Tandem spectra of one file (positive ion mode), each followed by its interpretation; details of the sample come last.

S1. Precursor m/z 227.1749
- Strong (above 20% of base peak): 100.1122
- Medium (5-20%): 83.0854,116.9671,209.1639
[M+H]+ of C12H22N2O2; best candidate, uncertain: 1,8-diazacyclotetradecane-2,7-dione, O=C1CCCCC(=O)NCCCCCCN1. Confidence 0.63. It comes off at 107 s.
Ranked candidates for C12H22N2O2 [M+H]+: 1,8-diazacyclotetradecane-2,7-dione, O=C1CCCCC(=O)NCCCCCCN1 0.63; other 0.37
Annotated peaks: 83.0854 C6H11+; 100.1122 C6H14N+; 209.1639 C12H21N2O+

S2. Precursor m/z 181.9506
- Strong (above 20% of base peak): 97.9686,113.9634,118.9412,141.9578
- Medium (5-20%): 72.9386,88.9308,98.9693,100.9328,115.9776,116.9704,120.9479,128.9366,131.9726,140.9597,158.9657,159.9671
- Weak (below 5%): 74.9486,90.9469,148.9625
Reads as inorganic or metal-containing ion. Confidence 0.80. It comes off at 826 s.

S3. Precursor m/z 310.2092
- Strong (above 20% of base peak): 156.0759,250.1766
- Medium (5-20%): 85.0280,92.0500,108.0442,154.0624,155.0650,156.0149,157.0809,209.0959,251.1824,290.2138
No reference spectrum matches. No formula scored well. Small ions: 108.0442 C6H6NO+, 85.0280 C4H5O2+. It comes off at 272 s.

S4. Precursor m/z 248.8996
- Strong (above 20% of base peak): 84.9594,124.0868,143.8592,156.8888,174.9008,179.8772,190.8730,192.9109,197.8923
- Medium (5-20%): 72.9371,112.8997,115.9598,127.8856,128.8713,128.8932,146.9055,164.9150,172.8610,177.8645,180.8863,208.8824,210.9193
Reads as inorganic or metal-containing ion. Confidence 0.80. It comes off at 803 s.

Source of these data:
Sample origin: Homo sapiens
Instrument: maXis
Preparation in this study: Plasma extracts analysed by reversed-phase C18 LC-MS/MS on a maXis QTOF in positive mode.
Material: blood plasma
Method: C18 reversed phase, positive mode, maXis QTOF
Project: ONR - Human-Plasma - QTOF
